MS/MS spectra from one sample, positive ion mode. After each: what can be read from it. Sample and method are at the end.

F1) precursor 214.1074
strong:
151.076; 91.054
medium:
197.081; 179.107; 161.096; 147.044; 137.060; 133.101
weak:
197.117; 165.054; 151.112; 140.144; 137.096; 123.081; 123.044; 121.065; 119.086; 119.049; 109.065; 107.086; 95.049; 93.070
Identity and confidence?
Ion C10H16NO4+, likely [M+NH4]+ of C10H12O4; structure open. Confidence 0.88. RT = 347 s.
Annotated peaks: 91.054: C7H7+; 93.070: C7H9+; 119.049: C8H7O+ (loss of C2H9NO3); 119.086: C9H11+ (loss of CH5NO4); 121.065: C8H9O+ (loss of C2H7NO3); 137.060: C8H9O2+ (loss of C2H7NO2); 147.044: C9H7O2+ (loss of CH9NO2); 151.076: C9H11O2+ (loss of CH5NO2); 197.081: C10H13O4+ (loss of NH3)

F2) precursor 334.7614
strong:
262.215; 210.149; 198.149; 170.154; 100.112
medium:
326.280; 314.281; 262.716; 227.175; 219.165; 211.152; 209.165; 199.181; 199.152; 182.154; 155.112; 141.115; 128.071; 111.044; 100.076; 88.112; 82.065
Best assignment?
Low-mass fragments fit 128.071 C6H10NO2+, 111.044 C6H7O2+, 100.112 C6H14N+, 100.076 C5H10NO+, 88.112 C5H14N+, 82.065 C5H8N+. No formula scored well. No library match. RT = 381 s

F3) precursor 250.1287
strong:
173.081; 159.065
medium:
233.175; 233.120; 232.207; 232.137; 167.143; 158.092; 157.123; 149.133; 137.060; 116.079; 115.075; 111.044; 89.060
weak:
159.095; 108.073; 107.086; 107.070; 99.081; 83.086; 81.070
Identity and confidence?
Ion C10H20NO6+, likely [M+NH4]+ of C10H16O6; structure open. Confidence 0.90. RT = 389 s.
Candidates for C10H16O6 [M+NH4]+, with the chance of each: 1,3-diacetyloxypropan-2-yl propanoate, CCC(=O)OC(COC(C)=O)COC(C)=O: 8%; Glycerol 1-propanoate diacetate, CCC(=O)OCC(COC(C)=O)OC(C)=O: 7%; not listed: 85%
Annotated peaks: 81.070: C6H9+; 83.086: C6H11+; 89.060: C4H9O2+; 99.081: C6H11O+; 107.070: C4H11O3+; 107.086: C8H11+; 111.044: C6H7O2+; 115.075: C6H11O2+; 137.060: C8H9O2+; 157.123: C9H17O2+ (loss of CH3NO4); 159.065: C7H11O4+ (loss of C3H9NO2); 173.081: C8H13O4+ (loss of C2H7NO2)

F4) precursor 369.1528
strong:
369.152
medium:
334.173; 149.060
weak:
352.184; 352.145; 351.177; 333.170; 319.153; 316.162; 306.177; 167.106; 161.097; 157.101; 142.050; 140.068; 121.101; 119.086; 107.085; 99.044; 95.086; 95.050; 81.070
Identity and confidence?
Ion C16H26NaO8+, likely [M+Na]+ of C16H26O8; structure open. This ion alone may not settle the call. Confidence 0.84. RT = 403 s.
Annotated peaks: 81.070: C6H9+; 95.050: C6H7O+; 95.086: C7H11+; 99.044: C5H7O2+; 107.085: C8H11+; 119.086: C9H11+; 121.101: C9H13+; 149.060: C9H9O2+; 157.101: C12H13+; 161.097: C11H13O+; 167.106: C10H15O2+; 369.152: precursor

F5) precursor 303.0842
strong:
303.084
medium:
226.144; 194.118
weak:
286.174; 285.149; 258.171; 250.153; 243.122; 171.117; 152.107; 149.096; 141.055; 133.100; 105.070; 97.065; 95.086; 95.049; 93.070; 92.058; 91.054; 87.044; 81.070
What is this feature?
Ion formula probably C14H16NaO6+. A better scan would help confirm this. RT = 375 s

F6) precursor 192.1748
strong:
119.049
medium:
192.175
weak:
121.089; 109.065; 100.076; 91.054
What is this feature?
Ion formula probably C13H22N+. RT = 365 s

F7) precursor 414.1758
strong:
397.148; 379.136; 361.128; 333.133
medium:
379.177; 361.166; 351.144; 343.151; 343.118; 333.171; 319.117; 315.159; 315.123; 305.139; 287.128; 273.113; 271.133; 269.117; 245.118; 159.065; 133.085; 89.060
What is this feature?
Ion C19H28NO9+, likely [M+NH4]+ of C19H24O9; structure open. Confidence 0.97. RT = 299 s.
Annotated peaks: 89.060: C4H9O2+; 133.085: C6H13O3+; 159.065: C7H11O4+; 245.118: C15H17O3+; 269.117: C17H17O3+; 271.133: C17H19O3+; 273.113: C16H17O4+; 287.128: C17H19O4+; 305.139: C17H21O5+; 315.123: C18H19O5+ (loss of CH9NO4); 319.117: C17H19O6+ (loss of C2H9NO3); 333.133: C18H21O6+ (loss of CH7NO3); 343.118: C19H19O6+ (loss of H9NO3); 351.144: C18H23O7+ (loss of CH5NO2); 361.128: C19H21O7+ (loss of 2 H2O + NH3)

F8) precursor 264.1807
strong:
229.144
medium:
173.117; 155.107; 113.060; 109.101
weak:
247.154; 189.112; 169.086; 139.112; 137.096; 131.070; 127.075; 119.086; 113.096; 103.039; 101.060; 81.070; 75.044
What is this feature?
Tentatively the lipid MG 9:1;O (C12H22O5, [M+NH4]+). Confidence 0.54. RT = 336 s.
Annotated peaks: 101.060: C5H9O2+; 109.101: C8H13+; 113.060: C6H9O2+; 131.070: C6H11O3+; 155.107: C9H15O2+; 173.117: C9H17O3+ (loss of C3H9NO2); 229.144: C12H21O4+ (loss of H2O + NH3); 247.154: C12H23O5+ (loss of NH3)

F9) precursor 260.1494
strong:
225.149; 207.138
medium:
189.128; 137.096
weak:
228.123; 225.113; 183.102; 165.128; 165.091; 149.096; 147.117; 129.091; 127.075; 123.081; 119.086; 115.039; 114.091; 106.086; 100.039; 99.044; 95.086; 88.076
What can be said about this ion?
Composition C12H22NO5+; not identified further. A better scan would help confirm this. Some main peaks are unassigned, so the spectrum may be mixed. RT = 316 s

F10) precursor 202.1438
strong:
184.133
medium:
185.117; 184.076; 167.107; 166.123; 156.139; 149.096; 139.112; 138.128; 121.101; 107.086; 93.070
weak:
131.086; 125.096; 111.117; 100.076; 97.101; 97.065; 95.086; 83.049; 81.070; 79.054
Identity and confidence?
Tentatively 10-amino-10-oxodecanoic acid, NC(=O)CCCCCCCCC(=O)O (C10H19NO3, [M+H]+). Likely class: Fatty Acyls. Confidence 0.62. RT = 303 s.
Candidates for C10H19NO3 [M+H]+, with the chance of each: 10-amino-10-oxodecanoic acid, NC(=O)CCCCCCCCC(=O)O: 62%; 8-amino-3,6-dimethyl-8-oxooctanoic acid, CC(CCC(C)CC(=O)O)CC(N)=O: 8%; not listed: 30%
Annotated peaks: 81.070: C6H9+; 93.070: C7H9+; 95.086: C7H11+; 97.065: C6H9O+; 97.101: C7H13+; 107.086: C8H11+ (loss of C2H9NO3); 121.101: C9H13+ (loss of CH7NO3); 138.128: C9H16N+ (loss of CH2O2 + H2O); 139.112: C9H15O+ (loss of CH5NO2); 149.096: C10H13O+ (loss of 2 H2O + NH3); 156.139: C9H18NO+ (loss of CH2O2); 166.123: C10H16NO+ (loss of 2 H2O); 167.107: C10H15O2+ (loss of H2O + NH3); 184.133: C10H18NO2+ (loss of H2O); 185.117: C10H17O3+ (loss of NH3)

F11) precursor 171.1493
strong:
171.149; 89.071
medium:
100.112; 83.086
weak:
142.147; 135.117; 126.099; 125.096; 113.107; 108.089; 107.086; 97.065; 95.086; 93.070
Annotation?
Ion C9H19N2O+, likely [M+H]+ of C9H18N2O; structure open. Confidence 0.90. RT = 344 s.
Candidates for C9H18N2O [M+H]+, with the chance of each: 2-amino-N-cyclohexylpropanamide, CC(N)C(=O)NC1CCCCC1: 8%; 2-(methylamino)-N-(1-methylcyclopentyl)acetamide, CNCC(=O)NC1(C)CCCC1: 4%; 1-Cyclohexyl-3-ethylurea, CCNC(=O)NC1CCCCC1: 4%; not listed: 84%
Annotated peaks: 83.086: C6H11+ (loss of C3H8N2O); 89.071: C3H9N2O+ (loss of C6H10); 97.065: C6H9O+ (loss of C3H10N2); 100.112: C6H14N+ (loss of C3H5NO); 107.086: C8H11+ (loss of CH8N2O); 171.149: precursor

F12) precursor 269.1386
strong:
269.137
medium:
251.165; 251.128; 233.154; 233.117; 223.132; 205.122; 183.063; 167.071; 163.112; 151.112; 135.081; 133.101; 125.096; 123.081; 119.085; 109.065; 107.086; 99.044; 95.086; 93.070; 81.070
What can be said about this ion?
Losses from the precursor: H2O to 251.128, 2 H2O to 233.117, CH2O2 to 223.132, C6H10O4 to 123.081. Low-mass fragments fit 167.071 C9H11O3+, 163.112 C11H15O+, 151.112 C10H15O+, 135.081 C9H11O+, 133.101 C10H13+, 125.096 C8H13O+, 123.081 C8H11O+, 119.085 C9H11+, 109.065 C7H9O+, 107.086 C8H11+, 99.044 C5H7O2+, 95.086 C7H11+, 93.070 C7H9+, 81.070 C6H9+. No formula scored well. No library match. RT = 405 s

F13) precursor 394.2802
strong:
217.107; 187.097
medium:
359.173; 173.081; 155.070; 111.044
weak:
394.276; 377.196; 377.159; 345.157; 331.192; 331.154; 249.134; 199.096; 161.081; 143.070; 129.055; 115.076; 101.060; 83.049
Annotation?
Ion formula probably C19H40NO7+. This ion alone may not settle the call. Confidence 0.59. RT = 429 s.
Annotated peaks: 83.049: C5H7O+; 111.044: C6H7O2+; 129.055: C6H9O3+; 143.070: C7H11O3+; 155.070: C8H11O3+; 161.081: C7H13O4+; 173.081: C8H13O4+; 187.097: C9H15O4+

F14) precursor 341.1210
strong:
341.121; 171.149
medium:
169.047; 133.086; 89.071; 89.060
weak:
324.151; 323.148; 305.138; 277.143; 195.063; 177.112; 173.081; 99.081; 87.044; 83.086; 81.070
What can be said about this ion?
Composition C14H22NaO8+; not identified further. A better scan would help confirm this. RT = 339 s

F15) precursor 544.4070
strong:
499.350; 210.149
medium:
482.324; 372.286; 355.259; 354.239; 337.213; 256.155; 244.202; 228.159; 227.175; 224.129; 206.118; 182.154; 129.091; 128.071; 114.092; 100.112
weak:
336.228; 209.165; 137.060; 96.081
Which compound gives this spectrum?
Losses from the precursor: C2H7N to 499.350. Low-mass fragments fit 129.091 C7H13O2+, 128.071 C6H10NO2+, 114.092 C6H12NO+, 100.112 C6H14N+, 96.081 C6H10N+. No formula scored well. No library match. RT = 322 s

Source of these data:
Source given for the study: environmental samples
Acquired on: Q Exactive
Material: reef water dissolved organic matter
Setting: coral reef
Data set: Moorea2021 Diel PearlJam Recharge
Keywords: Coral reefs, DOM
